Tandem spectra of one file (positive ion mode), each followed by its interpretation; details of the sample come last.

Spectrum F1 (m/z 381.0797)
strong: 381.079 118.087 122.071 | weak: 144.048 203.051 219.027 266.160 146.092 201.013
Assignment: Composition C15H18NaO10+; not identified further. A better scan would help confirm this. RT 0.3 min.

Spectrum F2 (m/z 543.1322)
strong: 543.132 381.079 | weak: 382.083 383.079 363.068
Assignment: C21H28NaO15+; most likely C21H28O15 as [M+Na]+. No structure assigned. RT 0.3 min.

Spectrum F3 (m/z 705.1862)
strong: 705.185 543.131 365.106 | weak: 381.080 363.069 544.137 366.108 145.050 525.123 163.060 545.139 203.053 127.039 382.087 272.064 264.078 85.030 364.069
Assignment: Best ion formula, uncertain: C27H38NaO20+. Confidence 0.59. RT 0.3 min.
Peak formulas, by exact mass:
- m/z 127.039 C6H7O3+
- m/z 145.050 C6H9O4+
- m/z 163.060 C6H11O5+
- m/z 203.053 C6H12NaO6+
- m/z 363.069 C15H16NaO9+
- m/z 365.106 C12H22NaO11+
- m/z 381.080 C15H18NaO10+
- m/z 525.123 C21H26NaO14+
- m/z 705.185 C27H38NaO20+ precursor

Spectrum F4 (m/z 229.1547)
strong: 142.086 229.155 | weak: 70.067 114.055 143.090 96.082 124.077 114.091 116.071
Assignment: [M]+ of C11H21N2O3; best candidate, uncertain: Tmap, CC(C(=O)N1CCCC1C(=O)[O-])[N+](C)(C)C. Confidence 0.69. RT 0.4 min.
Structure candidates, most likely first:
- 69% Tmap, CC(C(=O)N1CCCC1C(=O)[O-])[N+](C)(C)C as [M]+
- 3% C[N+](C)(C)CCC(=O)N1CCCC1C(=O)O as [M]+ (in silico)
- 28% not listed
Peak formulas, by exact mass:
- m/z 96.082 C6H10N+
- m/z 114.055 C5H8NO2+
- m/z 124.077 C7H10NO+
- m/z 142.086 C7H12NO2+
- m/z 229.155 C11H21N2O3+ precursor

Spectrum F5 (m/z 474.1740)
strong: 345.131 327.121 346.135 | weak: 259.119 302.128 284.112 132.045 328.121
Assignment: Composition C20H24N7O7+; not identified further. RT 1.1 min.

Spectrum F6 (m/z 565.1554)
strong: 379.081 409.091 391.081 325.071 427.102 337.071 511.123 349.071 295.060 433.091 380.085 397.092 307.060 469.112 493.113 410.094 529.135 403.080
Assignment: Composition C26H29O14+; not identified further. RT 3.5 min.

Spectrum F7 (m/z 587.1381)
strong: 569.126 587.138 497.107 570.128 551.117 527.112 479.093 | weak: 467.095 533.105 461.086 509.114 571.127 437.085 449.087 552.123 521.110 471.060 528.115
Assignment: [M+Na]+ of C26H28O14; best candidate, uncertain: Schaftoside, O=c1cc(-c2ccc(O)cc2)oc2c(C3OCC(O)C(O)C3O)c(O)c(C3OC(CO)C(O)C(O)C3O)c(O)c12. RT 3.6 min.

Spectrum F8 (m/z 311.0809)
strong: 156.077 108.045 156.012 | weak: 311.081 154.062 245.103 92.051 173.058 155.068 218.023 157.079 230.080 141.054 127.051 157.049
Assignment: [M+H]+ of C12H14N4O4S, probably Sulfadimethoxine, COc1cc(NS(=O)(=O)c2ccc(N)cc2)nc(OC)n1. Confidence 0.79. RT 4.4 min.
Structure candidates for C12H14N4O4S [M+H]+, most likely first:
- 79% Sulfadimethoxine, COc1cc(NS(=O)(=O)c2ccc(N)cc2)nc(OC)n1
- 9% sulphamoprine, COc1cc(OC)nc(NS(=O)(=O)c2ccc(N)cc2)n1
- 5% Sulfadoxine, COc1ncnc(NS(=O)(=O)c2ccc(N)cc2)c1OC
- 7% not listed
Peak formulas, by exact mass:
- m/z 92.051 C6H6N+ from *c1ccc(N)cc1
- m/z 108.045 C6H6NO+
- m/z 127.051 C5H7N2O2+
- m/z 154.062 C6H8N3O2+ from *Nc1cc(OC)nc(OC)n1
- m/z 156.012 C6H6NO2S+ from *S(=O)(=O)c1ccc(N)cc1
- m/z 156.077 C6H10N3O2+ from *Nc1cc(OC)nc(OC)n1
- m/z 218.023 C6H8N3O4S+ from *S(=O)(=O)Nc1cc(OC)nc(OC)n1
- m/z 245.103 C12H13N4O2+
- m/z 311.081 C12H15N4O4S+ precursor

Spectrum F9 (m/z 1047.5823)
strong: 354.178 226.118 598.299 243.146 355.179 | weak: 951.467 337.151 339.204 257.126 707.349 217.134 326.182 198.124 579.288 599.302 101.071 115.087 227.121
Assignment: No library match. No formula scored well. By mass alone: 115.087 C5H11N2O+, 101.071 C4H9N2O+. RT 4.8 min.

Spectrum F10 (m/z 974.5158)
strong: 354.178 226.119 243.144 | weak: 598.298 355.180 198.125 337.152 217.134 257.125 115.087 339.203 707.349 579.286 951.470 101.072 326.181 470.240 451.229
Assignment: Best ion formula, uncertain: C44H80NO22+. Another ion of the same compound would help confirm this. Confidence 0.61. RT 4.8 min.
Peak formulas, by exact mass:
- m/z 257.125 C9H21O8+
- m/z 326.181 C13H28NO8+
- m/z 337.152 C17H23NO6+•
- m/z 339.203 C15H31O8+
- m/z 354.178 C14H28NO9+
- m/z 451.229 C31H31O3+
- m/z 470.240 C23H36NO9+
- m/z 579.286 C23H47O16+
- m/z 707.349 C33H55O16+

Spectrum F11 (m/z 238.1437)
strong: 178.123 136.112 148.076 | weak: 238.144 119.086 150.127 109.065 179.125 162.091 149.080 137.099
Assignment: C13H20NO3+; most likely C13H19NO3 as [M+H]+. No structure assigned. Confidence 0.86. RT 5.4 min.
Peak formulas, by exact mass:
- m/z 109.065 C7H9O+
- m/z 119.086 C9H11+
- m/z 136.112 C9H14N+
- m/z 148.076 C9H10NO+
- m/z 162.091 C10H12NO+
- m/z 178.123 C11H16NO+
- m/z 238.144 C13H20NO3+ precursor

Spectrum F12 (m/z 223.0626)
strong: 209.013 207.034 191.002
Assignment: Likely iron adduct ion: FeC7H19O4+. Confidence 0.79. RT 5.5 min.

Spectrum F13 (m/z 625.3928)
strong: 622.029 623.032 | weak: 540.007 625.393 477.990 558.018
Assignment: Composition C32H58NaO10+; not identified further. Another ion of the same compound would help confirm this. Some main peaks are unassigned, so the spectrum may be mixed. RT 7.2 min.

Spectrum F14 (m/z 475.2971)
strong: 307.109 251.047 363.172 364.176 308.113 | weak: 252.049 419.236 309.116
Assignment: C28H44O4P+; most likely C28H43O4P as [M+H]+. No structure assigned. RT 8.2 min.

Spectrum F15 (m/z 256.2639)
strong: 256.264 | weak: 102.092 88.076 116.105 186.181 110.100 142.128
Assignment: Likely Palmitamide, CCCCCCCCCCCCCCCC(N)=O or a close isomer (C16H33NO, [M+H]+). Confidence 0.75. RT 8.3 min.
Structure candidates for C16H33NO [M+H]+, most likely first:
- 75% Palmitamide, CCCCCCCCCCCCCCCC(N)=O
- 25% not listed
Peak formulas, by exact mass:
- m/z 88.076 C4H10NO+
- m/z 102.092 C5H12NO+
- m/z 256.264 C16H34NO+ precursor

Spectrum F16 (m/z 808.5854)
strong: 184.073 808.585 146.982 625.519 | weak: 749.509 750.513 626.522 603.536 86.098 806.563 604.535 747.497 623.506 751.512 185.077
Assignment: Best ion formula, uncertain: C44H84NNaO8P+. Another ion of the same compound would help confirm this. Confidence 0.79. RT 9.4 min.
Peak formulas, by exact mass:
- m/z 146.982 C2H5NaO4P+
- m/z 808.585 C44H84NNaO8P+ precursor

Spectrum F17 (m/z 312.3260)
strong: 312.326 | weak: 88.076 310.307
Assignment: C20H42NO+; most likely C20H41NO as [M+H]+. No structure assigned. Confidence 0.70. RT 9.4 min.
Peak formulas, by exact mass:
- m/z 88.076 C4H10NO+
- m/z 312.326 C20H42NO+ precursor

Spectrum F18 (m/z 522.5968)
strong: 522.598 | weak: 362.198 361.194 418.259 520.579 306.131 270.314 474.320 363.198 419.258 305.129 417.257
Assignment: Composition C36H76N+; not identified further. A better scan would help confirm this. RT 9.8 min.

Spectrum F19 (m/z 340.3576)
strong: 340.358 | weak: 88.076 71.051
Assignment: Tentatively N-octadecylbutanamide, CCCCCCCCCCCCCCCCCCNC(=O)CCC or a related isomer (C22H45NO, [M+H]+). Confidence 0.51. RT 10.0 min.
Structure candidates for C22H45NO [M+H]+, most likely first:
- 41% N-octadecylbutanamide, CCCCCCCCCCCCCCCCCCNC(=O)CCC
- 4% Docosanamide, CCCCCCCCCCCCCCCCCCCCCC(N)=O
- 55% not listed
Peak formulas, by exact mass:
- m/z 88.076 C4H10NO+
- m/z 340.358 C22H46NO+ precursor

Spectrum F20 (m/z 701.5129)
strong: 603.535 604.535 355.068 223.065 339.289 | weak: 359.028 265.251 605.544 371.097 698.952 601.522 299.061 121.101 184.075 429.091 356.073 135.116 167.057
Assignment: Composition C39H74O8P+; not identified further. A better scan would help confirm this. RT 10.0 min.

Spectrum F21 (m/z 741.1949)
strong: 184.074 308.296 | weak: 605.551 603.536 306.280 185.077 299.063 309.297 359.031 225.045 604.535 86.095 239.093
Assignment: Likely siloxane background ion. A better scan would help confirm this. Confidence 0.93. RT 10.5 min.

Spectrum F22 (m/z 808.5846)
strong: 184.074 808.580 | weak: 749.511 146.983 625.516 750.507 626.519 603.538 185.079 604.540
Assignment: Best ion formula, uncertain: C44H84NNaO8P+. Another ion of the same compound would help confirm this. Confidence 0.60. RT 10.5 min.
Peak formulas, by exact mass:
- m/z 146.983 C2H5NaO4P+
- m/z 603.538 C39H71O4+
- m/z 749.511 C41H75NaO8P+
- m/z 750.507 C40H74NNaO8P+
- m/z 808.580 C44H84NNaO8P+ precursor

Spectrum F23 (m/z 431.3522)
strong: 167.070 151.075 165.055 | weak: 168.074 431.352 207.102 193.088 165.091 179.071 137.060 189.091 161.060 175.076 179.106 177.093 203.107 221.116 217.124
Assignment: C28H47O3+; most likely C28H46O3 as [M+H]+. No structure assigned. Confidence 0.72. RT 10.6 min.
Structure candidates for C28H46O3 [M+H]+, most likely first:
- 11% CC1=C(C)C2=C(CCC(C)(CCCC(C)CCCC(C)CCCC(C)C)O2)C(=O)C1=O
- 6% CC(=CCC1=C(O)C(C)=C(C)C(=O)C1=O)CCCC(C)CCCC(C)CCCC(C)C
- 5% Cc1c(O)cc2c(c1C)OC(C)(CCCC(C)CCCC(C)CCCC(C)C)CC2=O
- 3% Cc1c(O)cc2c(c1C=O)OC(C)(CCCC(C)CCCC(C)CCCC(C)C)CC2
- 75% not listed
Peak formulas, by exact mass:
- m/z 137.060 C8H9O2+
- m/z 151.075 C9H11O2+
- m/z 161.060 C10H9O2+
- m/z 165.055 C9H9O3+
- m/z 165.091 C10H13O2+
- m/z 175.076 C11H11O2+
- m/z 179.071 C10H11O3+
- m/z 189.091 C12H13O2+
- m/z 203.107 C13H15O2+
- m/z 207.102 C12H15O3+
- m/z 217.124 C14H17O2+
- m/z 431.352 C28H47O3+ precursor

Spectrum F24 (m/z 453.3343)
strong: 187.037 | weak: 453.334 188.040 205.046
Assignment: Best ion formula, uncertain: C28H46NaO3+. Confidence 0.58. RT 10.6 min.
Structure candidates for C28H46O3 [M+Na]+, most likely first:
- 11% Cc1c(O)cc2c(c1C=O)OC(C)(CCCC(C)CCCC(C)CCCC(C)C)CC2
- 10% Cc1cc(O)c(C=O)c2c1OC(C)(CCCC(C)CCCC(C)CCCC(C)C)CC2
- 6% CC(=O)c1c(O)ccc2c1OC(C)(CCCC(C)CCCC(C)CCCC(C)C)CC2
- 4% CC(=O)c1cc2c(cc1O)OC(C)(CCCC(C)CCCC(C)CCCC(C)C)CC2
- 69% not listed
Peak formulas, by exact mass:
- m/z 187.037 C9H8NaO3+
- m/z 453.334 C28H46NaO3+ precursor

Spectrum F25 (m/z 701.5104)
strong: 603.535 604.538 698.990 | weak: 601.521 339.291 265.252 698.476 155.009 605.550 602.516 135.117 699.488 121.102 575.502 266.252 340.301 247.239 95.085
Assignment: Composition C39H74O8P+; not identified further. RT 10.7 min.

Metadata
Source given for the study: food metagenome
Acquired on: maXis
Method: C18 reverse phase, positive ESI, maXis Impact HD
Extract: ethanol-water
Material: food
Project: GFOP - Food - Plate1-26;28
